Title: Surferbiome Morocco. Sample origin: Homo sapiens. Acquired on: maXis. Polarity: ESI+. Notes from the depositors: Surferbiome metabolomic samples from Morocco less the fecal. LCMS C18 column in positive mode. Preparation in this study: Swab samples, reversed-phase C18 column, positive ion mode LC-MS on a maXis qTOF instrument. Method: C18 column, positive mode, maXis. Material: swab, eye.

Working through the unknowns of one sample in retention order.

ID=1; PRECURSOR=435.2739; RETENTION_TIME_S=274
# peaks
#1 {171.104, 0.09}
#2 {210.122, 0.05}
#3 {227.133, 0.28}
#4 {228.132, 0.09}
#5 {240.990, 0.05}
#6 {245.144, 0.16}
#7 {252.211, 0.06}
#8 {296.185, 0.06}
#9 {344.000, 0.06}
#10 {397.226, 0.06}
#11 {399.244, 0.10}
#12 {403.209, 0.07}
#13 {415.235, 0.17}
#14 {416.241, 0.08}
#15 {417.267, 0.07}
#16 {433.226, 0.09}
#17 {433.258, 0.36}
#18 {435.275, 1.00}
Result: Losses from the precursor: H2O to 417.267. Formula: undetermined. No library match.

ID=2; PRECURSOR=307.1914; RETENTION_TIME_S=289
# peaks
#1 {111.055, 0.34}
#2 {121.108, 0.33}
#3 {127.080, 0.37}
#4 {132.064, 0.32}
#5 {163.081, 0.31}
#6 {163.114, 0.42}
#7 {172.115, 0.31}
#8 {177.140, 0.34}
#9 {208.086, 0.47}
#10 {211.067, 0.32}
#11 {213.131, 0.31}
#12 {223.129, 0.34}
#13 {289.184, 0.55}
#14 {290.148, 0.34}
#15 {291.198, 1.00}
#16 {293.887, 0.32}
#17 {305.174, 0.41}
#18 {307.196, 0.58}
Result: Best ion formula, uncertain: C18H27O4+. This scan alone may not settle the call. Much of the strong signal is not assigned to this ion.

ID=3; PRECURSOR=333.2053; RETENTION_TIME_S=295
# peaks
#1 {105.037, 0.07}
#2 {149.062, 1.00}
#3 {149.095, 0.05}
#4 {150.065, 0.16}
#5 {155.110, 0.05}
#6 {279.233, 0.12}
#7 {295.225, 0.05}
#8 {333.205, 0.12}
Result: Best ion formula, uncertain: C18H30NaO4+. This ion alone may not settle the call. Confidence 0.81.
Peaks: m/z 333.205 C18H30NaO4+ precursor; m/z 155.110 C9H15O2+ loss of C9H15NaO2; m/z 149.095 C8H14NaO+ loss of C10H16O3; m/z 149.062 C9H9O2+ loss of C9H21NaO2

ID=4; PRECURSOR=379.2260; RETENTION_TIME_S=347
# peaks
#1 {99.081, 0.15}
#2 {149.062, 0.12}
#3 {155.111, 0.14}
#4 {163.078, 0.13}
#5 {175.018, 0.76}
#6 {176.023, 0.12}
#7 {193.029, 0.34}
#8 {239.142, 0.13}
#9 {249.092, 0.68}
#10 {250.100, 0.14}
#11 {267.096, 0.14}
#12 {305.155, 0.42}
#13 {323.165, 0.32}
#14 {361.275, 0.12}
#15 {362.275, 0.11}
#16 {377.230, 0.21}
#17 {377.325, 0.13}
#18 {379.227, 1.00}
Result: Losses from the precursor: C4H8 to 323.165. Candidate ion formulas, none certain: C18H36O6P+ (score 0.28, explains 71%). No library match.

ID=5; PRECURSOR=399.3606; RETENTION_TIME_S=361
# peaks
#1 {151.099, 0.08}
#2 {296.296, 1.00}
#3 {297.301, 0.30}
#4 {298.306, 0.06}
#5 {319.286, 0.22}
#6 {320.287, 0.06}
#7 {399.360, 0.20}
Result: C23H47N2O3+; most likely C23H46N2O3 as [M+H]+. No structure assigned. This scan alone may not settle the call. Confidence 0.83.
Peaks: m/z 399.360 C23H47N2O3+ precursor; m/z 296.296 C19H38NO+ loss of C4H9NO2
Structure candidates for C23H46N2O3 [M+H]+, most likely first: pendecamaine, CCCCCCCCCCCCCCCC(=O)NCCC[N+](C)(C)CC(=O)[O-], p=0.40; not listed, p=0.60

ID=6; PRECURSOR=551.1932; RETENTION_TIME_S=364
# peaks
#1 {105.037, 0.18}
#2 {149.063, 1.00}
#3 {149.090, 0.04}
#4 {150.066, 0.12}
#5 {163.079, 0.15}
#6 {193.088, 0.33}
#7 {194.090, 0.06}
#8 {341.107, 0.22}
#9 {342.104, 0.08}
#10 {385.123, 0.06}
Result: Best ion formula, uncertain: C30H31O10+. This ion alone may not settle the call. Much of the strong signal is not assigned to this ion.

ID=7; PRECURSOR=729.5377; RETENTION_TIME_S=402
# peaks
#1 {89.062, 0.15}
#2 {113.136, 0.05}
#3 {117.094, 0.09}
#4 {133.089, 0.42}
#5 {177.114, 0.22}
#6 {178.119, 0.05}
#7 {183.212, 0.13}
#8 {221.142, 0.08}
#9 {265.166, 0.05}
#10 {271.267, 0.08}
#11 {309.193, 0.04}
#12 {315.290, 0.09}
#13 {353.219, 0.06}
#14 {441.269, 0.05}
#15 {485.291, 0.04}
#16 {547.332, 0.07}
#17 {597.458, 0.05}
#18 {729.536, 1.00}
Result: Tentatively CCCCCCCCCCCCCOCCOCCOCCOCCOCCOCCOCCOCCOCCOCCOCCOCCO or a related isomer (C37H76O13, [M+H]+). Likely class: Organooxygen compounds. Confidence 0.50.
Peaks: m/z 729.536 C37H77O13+ precursor; m/z 597.458 C31H65O10+ loss of C6H12O3; m/z 547.332 C24H51O13+ loss of C13H26; m/z 441.269 C20H41O10+; m/z 353.219 C16H33O8+; m/z 315.290 C19H39O3+; m/z 309.193 C14H29O7+; m/z 271.267 C17H35O2+; m/z 265.166 C12H25O6+; m/z 221.142 C10H21O5+; m/z 183.212 C13H27+; m/z 177.114 C8H17O4+; m/z 133.089 C6H13O3+; m/z 117.094 C6H13O2+; m/z 89.062 C4H9O2+
Structure candidates for C37H76O13 [M+H]+, most likely first: CCCCCCCCCCCCCOCCOCCOCCOCCOCCOCCOCCOCCOCCOCCOCCOCCO, p=0.36; CC(C)CCCCCCCCCCOCCOCCOCCOCCOCCOCCOCCOCCOCCOCCOCCOCCO, p=0.06; CCCCCCC(CCCCC)COCCOCCOCCOCCOCCOCCOCCOCCOCCOCCOCCOCCO, p=0.05; CCCCCCCC(CCCCC)OCCOCCOCCOCCOCCOCCOCCOCCOCCOCCOCCOCCO, p=0.04; not listed, p=0.49

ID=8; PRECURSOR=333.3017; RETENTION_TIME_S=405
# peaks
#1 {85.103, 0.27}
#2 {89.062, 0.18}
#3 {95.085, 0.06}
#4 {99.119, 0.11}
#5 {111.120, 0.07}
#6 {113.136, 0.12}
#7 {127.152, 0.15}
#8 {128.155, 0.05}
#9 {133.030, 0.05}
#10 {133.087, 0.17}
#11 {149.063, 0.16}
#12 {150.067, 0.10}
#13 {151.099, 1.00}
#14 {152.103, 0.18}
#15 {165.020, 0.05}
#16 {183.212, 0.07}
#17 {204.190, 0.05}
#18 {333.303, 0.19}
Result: Tentatively 2-[2-(2-tridecoxyethoxy)ethoxy]ethanol, CCCCCCCCCCCCCOCCOCCOCCO or a related isomer (C19H40O4, [M+H]+). Likely class: Organooxygen compounds. Confidence 0.51.
Peaks: m/z 333.303 C19H41O4+ precursor; m/z 183.212 C13H27+ loss of C6H14O4; m/z 151.099 C6H15O4+ loss of C13H26; m/z 99.119 C7H15+; m/z 95.085 C7H11+; m/z 85.103 C6H13+
Structure candidates for C19H40O4 [M+H]+, most likely first: 2-[2-(2-tridecoxyethoxy)ethoxy]ethanol, CCCCCCCCCCCCCOCCOCCOCCO, p=0.41; not listed, p=0.59

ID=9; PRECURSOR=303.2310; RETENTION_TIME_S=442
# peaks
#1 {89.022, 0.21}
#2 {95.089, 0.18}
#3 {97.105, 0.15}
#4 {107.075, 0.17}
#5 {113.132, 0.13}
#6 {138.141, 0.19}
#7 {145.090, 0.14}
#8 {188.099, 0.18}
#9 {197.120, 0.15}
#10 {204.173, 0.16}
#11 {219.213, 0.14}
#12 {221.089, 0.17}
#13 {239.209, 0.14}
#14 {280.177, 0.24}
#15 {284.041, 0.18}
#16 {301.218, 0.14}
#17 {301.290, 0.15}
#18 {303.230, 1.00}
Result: The ion is C18H32NaO2+. This ion alone may not settle the call. Much of the strong signal is not assigned to this ion.

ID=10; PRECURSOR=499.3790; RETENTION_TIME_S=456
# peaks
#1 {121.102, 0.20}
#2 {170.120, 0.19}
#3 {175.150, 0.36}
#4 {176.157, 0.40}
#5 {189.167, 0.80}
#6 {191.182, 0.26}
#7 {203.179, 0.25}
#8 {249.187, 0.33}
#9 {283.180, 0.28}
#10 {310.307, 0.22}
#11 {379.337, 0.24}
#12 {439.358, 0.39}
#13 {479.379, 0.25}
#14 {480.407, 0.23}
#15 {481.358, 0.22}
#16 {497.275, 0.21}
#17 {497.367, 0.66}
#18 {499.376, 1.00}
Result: Losses from the precursor: C2H4O2 to 439.358. Formula: undetermined. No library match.

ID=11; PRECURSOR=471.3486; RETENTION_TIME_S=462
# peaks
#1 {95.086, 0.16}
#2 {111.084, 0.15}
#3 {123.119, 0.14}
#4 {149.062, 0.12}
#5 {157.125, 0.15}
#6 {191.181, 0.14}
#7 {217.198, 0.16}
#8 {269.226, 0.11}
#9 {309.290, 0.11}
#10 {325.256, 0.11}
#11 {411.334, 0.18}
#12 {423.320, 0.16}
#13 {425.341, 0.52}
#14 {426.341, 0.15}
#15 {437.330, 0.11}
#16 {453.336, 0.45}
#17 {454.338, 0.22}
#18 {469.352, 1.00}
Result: The ion is C30H47O4+. Confidence 0.91.
Peaks: m/z 453.336 C30H45O3+ loss of H2O; m/z 425.341 C29H45O2+ loss of CH2O2; m/z 411.334 C28H43O2+ loss of C2H4O2; m/z 325.256 C23H33O+ loss of C7H14O3; m/z 269.226 C20H29+; m/z 217.198 C16H25+; m/z 191.181 C14H23+; m/z 157.125 C9H17O2+; m/z 149.062 C9H9O2+; m/z 123.119 C9H15+; m/z 95.086 C7H11+
Structure candidates for C30H46O4 [M+H]+, most likely first: enoxolone, CC1(C(=O)O)CCC2(C)CCC3(C)C(=CC(=O)C4C5(C)CCC(O)C(C)(C)C5CCC43C)C2C1, p=0.25; Gypsogenin, CC1(C)CCC2(C(=O)O)CCC3(C)C(=CCC4C5(C)CCC(O)C(C)(C=O)C5CCC43C)C2C1, p=0.07; Dillenic acid B, CC1(C(=O)O)CCC2(C)CCC3(C)C(=CCC4C5(C)CC(=O)C(O)C(C)(C)C5CCC43C)C2C1, p=0.03; not listed, p=0.65

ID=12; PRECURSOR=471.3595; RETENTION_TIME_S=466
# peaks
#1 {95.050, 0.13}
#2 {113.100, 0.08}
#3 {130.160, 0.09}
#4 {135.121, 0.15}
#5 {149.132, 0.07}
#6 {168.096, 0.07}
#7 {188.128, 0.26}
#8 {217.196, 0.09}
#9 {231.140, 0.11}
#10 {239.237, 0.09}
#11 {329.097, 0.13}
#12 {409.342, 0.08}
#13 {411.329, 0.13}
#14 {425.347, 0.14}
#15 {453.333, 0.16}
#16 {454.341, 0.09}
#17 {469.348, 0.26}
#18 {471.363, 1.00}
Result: Fragments with one fitting formula: 130.160 C8H20N+. Formula: undetermined. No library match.

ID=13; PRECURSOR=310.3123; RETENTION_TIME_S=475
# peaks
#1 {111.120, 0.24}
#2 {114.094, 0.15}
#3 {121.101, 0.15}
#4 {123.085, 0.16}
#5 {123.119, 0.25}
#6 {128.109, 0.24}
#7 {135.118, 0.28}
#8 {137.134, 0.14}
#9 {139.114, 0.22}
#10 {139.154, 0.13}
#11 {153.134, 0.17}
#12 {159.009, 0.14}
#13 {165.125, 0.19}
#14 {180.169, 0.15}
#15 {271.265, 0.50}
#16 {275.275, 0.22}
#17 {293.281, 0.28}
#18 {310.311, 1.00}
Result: Best ion formula, uncertain: C20H40NO+. This scan alone may not settle the call. Much of the strong signal is not assigned to this ion.

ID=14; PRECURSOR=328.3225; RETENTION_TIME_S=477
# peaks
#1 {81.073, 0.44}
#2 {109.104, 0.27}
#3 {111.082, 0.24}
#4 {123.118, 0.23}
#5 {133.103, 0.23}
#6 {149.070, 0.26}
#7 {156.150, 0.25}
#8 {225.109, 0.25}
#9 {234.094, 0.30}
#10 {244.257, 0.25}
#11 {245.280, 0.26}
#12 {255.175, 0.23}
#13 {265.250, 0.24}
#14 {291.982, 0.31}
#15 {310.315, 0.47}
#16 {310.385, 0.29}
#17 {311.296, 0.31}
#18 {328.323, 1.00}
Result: Best ion formula, uncertain: C20H42NO2+. Much of the strong signal is not assigned to this ion.

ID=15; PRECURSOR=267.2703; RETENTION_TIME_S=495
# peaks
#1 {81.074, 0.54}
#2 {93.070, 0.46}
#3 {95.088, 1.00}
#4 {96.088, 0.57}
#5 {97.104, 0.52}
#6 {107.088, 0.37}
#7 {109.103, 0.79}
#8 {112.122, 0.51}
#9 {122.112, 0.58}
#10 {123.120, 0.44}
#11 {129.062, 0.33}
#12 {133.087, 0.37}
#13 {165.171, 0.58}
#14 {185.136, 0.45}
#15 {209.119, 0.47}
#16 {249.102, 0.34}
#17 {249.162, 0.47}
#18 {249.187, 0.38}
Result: The ion is C18H35O+. This scan alone may not settle the call. Much of the strong signal is not assigned to this ion.

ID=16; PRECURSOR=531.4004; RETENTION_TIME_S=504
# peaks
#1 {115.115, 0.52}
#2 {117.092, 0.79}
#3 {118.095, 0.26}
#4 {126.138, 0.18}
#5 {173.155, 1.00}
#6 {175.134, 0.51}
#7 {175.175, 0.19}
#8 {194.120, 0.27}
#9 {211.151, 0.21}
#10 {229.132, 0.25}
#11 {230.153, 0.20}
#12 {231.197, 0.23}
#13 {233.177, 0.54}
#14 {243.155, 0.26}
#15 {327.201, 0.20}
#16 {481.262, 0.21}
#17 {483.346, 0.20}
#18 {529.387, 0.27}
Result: Formula: undetermined. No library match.

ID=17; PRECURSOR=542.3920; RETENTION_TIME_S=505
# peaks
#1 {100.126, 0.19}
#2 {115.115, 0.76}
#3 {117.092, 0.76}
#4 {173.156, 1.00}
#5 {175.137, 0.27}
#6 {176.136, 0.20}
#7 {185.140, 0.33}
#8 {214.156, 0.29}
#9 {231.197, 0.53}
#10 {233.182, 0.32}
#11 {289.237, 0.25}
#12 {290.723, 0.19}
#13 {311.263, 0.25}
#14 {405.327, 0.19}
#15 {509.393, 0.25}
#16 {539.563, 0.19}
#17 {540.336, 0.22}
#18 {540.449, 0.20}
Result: Formula: undetermined. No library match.

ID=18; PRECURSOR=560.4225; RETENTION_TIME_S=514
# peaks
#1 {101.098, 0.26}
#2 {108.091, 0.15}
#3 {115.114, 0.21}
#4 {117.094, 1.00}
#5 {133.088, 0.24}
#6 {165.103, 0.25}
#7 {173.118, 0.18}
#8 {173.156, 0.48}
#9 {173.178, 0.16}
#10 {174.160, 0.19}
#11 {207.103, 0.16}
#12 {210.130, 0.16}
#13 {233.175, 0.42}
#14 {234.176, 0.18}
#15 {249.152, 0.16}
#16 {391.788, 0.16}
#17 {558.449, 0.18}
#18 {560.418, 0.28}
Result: Fragments with one fitting formula: 173.178 C8H21N4+. Formula: undetermined. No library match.

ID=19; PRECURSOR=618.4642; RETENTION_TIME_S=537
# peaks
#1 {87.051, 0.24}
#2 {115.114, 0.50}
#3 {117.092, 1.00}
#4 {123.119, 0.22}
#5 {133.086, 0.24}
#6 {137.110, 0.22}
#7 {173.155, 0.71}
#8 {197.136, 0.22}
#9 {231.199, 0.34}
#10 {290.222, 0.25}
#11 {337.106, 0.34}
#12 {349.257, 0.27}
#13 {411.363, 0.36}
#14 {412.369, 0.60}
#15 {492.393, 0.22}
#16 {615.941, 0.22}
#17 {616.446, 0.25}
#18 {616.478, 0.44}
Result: Fragments with one fitting formula: 137.110 C8H13N2+, 123.119 C9H15+, 115.114 C7H15O+. Formula: undetermined. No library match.

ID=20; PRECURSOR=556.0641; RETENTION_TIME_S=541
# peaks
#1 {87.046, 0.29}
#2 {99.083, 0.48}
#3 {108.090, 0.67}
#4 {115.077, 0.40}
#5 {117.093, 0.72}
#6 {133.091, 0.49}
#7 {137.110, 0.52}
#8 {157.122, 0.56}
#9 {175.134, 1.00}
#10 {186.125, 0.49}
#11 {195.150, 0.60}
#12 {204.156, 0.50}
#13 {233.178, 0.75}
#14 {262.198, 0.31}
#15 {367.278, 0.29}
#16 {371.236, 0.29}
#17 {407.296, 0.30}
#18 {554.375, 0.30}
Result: Fragments with one fitting formula: 99.083 C6H11O+, 87.046 C4H7O2+. Formula: undetermined. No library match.

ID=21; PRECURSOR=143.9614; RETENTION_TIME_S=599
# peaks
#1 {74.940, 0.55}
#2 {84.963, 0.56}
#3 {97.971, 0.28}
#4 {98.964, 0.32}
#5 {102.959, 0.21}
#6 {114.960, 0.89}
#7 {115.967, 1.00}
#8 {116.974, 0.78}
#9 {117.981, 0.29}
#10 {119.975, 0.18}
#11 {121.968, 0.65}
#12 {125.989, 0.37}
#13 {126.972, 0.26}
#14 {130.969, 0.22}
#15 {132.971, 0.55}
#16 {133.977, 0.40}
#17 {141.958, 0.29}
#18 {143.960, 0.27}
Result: Likely inorganic or metal-containing ion. This scan alone may not settle the call. Confidence 0.77.
